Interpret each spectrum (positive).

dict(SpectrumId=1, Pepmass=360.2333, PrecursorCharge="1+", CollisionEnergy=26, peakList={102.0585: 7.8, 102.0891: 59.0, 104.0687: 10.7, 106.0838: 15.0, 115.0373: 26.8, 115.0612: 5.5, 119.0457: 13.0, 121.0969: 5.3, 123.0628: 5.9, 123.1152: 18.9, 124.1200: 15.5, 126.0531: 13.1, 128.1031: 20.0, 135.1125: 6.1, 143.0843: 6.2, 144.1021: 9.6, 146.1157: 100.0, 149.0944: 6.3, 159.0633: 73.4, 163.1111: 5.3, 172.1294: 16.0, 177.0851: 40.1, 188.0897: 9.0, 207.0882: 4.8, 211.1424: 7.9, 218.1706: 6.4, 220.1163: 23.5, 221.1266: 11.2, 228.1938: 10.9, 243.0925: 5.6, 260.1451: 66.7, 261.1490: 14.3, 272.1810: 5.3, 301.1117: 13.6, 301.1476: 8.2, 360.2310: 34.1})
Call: Small ions: 163.1111 C11H15O+, 143.0843 C11H11+, 123.1152 C9H15+, 115.0373 C5H7O3+. No formula scored well. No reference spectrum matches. Retention 349 s.

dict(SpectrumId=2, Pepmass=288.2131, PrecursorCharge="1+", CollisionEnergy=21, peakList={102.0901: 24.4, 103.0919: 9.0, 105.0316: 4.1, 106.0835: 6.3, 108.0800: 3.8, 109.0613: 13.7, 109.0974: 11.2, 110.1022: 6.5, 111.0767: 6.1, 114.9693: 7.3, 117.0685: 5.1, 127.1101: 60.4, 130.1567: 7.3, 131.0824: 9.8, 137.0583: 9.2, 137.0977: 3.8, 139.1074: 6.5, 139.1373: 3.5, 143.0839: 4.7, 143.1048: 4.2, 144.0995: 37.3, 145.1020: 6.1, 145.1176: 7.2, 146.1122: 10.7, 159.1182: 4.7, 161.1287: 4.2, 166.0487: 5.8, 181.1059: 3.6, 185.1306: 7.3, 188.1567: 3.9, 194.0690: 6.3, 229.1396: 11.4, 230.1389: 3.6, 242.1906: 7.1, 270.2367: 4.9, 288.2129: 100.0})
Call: Tentative composition C15H30NO4+. This scan alone may not settle the call. Retention 358 s.

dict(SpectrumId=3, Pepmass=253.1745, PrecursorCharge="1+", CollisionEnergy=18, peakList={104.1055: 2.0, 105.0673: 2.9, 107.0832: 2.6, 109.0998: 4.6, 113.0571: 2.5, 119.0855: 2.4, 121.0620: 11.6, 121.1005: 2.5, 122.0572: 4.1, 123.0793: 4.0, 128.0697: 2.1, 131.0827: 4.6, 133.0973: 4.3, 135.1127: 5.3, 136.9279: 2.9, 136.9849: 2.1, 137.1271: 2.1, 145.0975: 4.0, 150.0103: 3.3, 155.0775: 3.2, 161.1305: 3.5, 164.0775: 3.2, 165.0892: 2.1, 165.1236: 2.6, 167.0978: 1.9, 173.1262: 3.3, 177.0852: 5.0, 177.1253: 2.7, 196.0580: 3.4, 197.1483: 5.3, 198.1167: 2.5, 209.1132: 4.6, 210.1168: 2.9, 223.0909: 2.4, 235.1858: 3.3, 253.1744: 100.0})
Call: Small ions: 121.1005 C9H13+, 119.0855 C9H11+, 104.1055 C5H14NO+. Possible markers: 104.1055 (choline). No formula scored well. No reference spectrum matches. Retention 364 s.

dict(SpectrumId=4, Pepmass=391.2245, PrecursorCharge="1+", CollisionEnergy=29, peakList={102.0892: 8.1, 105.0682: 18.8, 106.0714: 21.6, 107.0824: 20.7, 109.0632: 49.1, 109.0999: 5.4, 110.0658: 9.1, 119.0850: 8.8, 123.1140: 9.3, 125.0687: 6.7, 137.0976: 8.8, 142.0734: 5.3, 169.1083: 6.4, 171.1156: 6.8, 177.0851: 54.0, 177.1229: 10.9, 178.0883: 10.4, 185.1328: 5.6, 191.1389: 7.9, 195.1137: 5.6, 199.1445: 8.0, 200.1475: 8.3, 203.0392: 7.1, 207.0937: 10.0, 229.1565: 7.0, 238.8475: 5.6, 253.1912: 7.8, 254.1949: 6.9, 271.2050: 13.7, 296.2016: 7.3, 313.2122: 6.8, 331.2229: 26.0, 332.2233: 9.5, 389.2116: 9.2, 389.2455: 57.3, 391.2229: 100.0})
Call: Small ions: 171.1156 C13H15+, 119.0850 C9H11+, 109.0999 C8H13+, 105.0682 C8H9+. No formula scored well. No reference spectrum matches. Retention 365 s.

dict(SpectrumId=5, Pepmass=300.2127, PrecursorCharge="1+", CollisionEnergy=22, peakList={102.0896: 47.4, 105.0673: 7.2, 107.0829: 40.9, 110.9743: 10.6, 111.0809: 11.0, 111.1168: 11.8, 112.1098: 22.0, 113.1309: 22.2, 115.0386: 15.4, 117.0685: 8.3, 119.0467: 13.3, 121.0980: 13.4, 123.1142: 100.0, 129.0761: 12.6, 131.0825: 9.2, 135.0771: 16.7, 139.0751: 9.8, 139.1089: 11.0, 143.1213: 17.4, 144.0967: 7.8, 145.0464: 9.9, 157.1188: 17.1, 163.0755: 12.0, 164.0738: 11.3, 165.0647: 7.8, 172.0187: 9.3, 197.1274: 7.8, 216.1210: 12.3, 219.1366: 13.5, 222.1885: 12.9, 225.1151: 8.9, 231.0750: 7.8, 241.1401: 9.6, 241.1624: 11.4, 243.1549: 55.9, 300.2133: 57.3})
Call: Small ions: 113.1309 C8H17+. No formula scored well. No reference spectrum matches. Retention 366 s.

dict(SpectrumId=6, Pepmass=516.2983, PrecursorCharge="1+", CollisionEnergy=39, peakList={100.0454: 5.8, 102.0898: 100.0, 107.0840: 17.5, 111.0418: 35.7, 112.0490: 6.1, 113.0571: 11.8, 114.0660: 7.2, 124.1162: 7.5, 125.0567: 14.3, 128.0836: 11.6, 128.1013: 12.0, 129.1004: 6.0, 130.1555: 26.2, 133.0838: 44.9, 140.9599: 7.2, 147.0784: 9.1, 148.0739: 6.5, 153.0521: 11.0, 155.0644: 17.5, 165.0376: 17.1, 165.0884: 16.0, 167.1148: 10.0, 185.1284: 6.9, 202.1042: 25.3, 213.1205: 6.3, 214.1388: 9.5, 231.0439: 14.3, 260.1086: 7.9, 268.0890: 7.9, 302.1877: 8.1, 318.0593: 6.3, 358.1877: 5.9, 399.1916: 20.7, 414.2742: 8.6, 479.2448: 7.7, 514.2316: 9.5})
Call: Small ions: 112.0490 C4H6N3O+, 107.0840 C8H11+. No formula scored well. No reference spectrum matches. Retention 366 s.

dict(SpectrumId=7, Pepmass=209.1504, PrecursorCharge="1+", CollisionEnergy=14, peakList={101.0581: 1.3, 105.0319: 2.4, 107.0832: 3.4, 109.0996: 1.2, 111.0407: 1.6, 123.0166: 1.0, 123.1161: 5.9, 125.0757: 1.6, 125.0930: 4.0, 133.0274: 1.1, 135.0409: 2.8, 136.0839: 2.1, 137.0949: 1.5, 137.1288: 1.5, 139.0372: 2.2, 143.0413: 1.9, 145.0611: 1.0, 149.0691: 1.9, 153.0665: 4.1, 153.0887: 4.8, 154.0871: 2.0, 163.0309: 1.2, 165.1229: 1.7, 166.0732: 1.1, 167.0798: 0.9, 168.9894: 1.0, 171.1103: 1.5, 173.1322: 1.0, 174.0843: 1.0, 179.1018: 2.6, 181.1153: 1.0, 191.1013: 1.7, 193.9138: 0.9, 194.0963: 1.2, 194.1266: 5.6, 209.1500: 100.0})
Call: Mass differences fit C4H8 to 153.0887. Small ions: 109.0996 C8H13+. No formula scored well. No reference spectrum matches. Retention 375 s.

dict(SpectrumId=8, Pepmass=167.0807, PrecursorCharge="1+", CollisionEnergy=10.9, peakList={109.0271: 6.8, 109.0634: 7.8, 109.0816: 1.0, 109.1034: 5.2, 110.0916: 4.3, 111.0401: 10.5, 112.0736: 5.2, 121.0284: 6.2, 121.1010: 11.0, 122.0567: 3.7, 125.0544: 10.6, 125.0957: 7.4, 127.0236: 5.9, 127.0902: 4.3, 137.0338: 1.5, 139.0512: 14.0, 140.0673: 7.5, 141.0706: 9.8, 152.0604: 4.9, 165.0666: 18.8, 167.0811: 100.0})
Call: No formula scored well. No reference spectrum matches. Retention 382 s.

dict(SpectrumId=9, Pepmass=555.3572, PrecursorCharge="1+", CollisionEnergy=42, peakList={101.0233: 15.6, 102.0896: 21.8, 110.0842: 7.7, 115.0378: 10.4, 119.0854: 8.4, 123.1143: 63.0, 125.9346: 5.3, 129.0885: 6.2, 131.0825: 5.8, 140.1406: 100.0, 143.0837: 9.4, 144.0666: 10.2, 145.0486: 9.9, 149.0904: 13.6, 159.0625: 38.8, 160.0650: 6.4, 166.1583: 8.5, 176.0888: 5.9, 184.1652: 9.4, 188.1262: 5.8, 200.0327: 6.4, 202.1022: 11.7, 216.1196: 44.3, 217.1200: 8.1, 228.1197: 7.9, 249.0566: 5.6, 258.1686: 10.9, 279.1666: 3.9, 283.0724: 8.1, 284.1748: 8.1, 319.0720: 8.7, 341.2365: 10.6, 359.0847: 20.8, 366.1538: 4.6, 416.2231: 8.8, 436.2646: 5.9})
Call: Small ions: 166.1583 C11H20N+, 149.0904 C5H13N2O3+, 143.0837 C11H11+, 119.0854 C9H11+, 115.0378 C5H7O3+, 101.0233 C4H5O3+. No formula scored well. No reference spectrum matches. Retention 382 s.

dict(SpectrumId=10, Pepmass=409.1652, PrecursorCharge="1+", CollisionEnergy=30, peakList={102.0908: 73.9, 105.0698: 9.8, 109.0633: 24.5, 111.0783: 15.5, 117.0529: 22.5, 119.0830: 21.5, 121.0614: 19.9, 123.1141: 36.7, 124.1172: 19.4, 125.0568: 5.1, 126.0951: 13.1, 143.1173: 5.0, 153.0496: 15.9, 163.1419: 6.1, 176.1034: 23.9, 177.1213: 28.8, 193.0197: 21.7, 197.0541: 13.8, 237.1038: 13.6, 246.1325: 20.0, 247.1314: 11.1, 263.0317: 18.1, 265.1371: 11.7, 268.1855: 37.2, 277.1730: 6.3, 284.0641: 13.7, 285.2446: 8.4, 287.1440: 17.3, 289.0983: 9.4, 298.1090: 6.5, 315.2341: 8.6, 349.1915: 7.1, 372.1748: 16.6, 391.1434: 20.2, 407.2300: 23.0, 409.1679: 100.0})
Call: Small ions: 163.1419 C7H19N2O2+, 143.1173 C7H15N2O+, 117.0529 C5H9O3+, 105.0698 C8H9+, 102.0908 C5H12NO+. No formula scored well. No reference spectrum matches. Retention 397 s.

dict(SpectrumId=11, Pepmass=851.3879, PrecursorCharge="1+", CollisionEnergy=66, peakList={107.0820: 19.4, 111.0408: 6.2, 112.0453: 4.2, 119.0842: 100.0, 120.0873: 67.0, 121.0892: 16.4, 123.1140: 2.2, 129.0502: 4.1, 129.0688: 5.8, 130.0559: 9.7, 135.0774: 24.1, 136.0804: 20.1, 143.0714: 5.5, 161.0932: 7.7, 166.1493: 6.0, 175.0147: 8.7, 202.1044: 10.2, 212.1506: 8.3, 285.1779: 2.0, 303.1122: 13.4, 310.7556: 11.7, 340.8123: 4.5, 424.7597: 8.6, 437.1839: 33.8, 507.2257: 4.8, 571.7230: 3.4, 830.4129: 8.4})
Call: Small ions: 129.0688 C10H9+, 119.0842 C9H11+. No formula scored well. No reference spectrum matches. Retention 407 s.

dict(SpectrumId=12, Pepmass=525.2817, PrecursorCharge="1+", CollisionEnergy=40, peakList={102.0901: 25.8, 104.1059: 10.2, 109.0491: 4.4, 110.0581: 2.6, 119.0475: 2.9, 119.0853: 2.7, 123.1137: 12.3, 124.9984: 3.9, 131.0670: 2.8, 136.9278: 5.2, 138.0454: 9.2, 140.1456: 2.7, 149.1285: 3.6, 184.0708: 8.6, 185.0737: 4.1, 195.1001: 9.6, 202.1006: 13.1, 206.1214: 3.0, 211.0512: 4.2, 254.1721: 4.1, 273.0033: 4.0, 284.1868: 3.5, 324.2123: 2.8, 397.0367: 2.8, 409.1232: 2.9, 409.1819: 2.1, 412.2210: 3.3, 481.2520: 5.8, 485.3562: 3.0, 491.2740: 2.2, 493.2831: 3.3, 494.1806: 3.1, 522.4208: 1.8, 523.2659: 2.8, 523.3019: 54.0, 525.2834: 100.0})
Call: Tentative composition C22H46NaO12+. This ion alone may not settle the call. Retention 407 s.

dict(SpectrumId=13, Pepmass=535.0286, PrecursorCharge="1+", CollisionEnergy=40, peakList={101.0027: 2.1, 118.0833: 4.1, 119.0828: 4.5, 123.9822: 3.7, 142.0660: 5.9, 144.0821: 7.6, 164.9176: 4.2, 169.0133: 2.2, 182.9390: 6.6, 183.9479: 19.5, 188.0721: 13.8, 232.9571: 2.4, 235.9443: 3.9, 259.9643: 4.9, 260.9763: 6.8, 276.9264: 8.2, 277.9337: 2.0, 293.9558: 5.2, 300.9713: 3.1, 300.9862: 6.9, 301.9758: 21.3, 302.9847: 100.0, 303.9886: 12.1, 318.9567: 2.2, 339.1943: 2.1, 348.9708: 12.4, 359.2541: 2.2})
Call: Likely inorganic or metal-containing ion. Estimated probability 0.80. Retention 423 s.

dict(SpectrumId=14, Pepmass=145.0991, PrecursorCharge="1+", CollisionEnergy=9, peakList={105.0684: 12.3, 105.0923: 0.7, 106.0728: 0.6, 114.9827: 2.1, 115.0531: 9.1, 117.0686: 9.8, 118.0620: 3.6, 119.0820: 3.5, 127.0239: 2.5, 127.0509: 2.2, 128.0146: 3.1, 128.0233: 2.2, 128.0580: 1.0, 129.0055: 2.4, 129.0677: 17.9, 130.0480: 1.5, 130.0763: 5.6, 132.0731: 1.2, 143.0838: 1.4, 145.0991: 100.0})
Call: Mass differences fit C2H4 to 117.0686. Small ions: 143.0838 C11H11+, 117.0686 C9H9+, 115.0531 C9H7+, 105.0684 C8H9+. No formula scored well. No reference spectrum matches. Retention 438 s.

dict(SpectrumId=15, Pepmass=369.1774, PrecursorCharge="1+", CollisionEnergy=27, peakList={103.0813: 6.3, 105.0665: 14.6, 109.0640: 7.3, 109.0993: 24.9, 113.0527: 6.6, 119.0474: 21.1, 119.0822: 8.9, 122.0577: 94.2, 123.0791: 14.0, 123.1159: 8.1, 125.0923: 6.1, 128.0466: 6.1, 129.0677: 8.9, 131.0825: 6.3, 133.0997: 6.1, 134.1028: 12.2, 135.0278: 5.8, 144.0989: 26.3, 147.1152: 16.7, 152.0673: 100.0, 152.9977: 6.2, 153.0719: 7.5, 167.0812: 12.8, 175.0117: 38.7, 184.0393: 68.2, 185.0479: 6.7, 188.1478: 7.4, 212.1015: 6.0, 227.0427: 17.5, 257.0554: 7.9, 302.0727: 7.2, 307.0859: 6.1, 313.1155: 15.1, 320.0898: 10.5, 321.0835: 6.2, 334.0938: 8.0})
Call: Mass differences fit C4H8 to 313.1155. Small ions: 147.1152 C11H15+, 133.0997 C10H13+, 123.1159 C9H15+, 109.0993 C8H13+. No formula scored well. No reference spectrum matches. Retention 439 s.

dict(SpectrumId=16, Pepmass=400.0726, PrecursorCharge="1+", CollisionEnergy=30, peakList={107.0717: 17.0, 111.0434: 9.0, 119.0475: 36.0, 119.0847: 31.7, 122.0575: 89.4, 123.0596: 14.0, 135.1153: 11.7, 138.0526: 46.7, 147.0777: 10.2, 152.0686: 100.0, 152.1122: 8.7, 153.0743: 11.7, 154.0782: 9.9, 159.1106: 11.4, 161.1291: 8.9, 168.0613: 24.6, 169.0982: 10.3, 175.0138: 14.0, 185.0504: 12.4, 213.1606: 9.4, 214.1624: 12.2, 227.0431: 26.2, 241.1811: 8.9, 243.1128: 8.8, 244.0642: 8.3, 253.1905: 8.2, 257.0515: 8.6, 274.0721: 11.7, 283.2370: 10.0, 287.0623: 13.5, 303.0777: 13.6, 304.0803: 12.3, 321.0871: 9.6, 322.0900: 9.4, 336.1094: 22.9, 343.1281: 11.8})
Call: C16H16F2N3O5S+; most likely C16H15F2N3O5S as [M+H]+. No structure assigned. Estimated probability 0.89. Retention 448 s.
Peaks:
  107.0717 C7H9N+•
  119.0475 C8H7O+
  135.1153 C10H15+
  147.0777 C8H9N3+•
  152.0686 C8H10NO2+
  154.0782 C4H10F2N3O+
  168.0613 C9H8F2N+
  304.0803 C13H16F2NO3S+ (loss of C3N2O2)
  321.0871 C15H14FN2O5+ (loss of CH2FNS)
Structure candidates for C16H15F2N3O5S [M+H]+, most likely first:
  COc1ccnc(CS(=O)(=O)c2nc3ccc(OC(F)F)cc3[nH]2)c1OC: 47%
  COc1cc[n+]([O-])c(CS(=O)c2nc3ccc(OC(F)F)cc3[nH]2)c1OC: 5%
  none of these: 48%

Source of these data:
Source: Homo sapiens
MS platform: Agilent 6550 QTOF
This injection: method: RPLC positive mode; material: follicular fluid; sample source: Follicular fluid; fertility status: Control
Study: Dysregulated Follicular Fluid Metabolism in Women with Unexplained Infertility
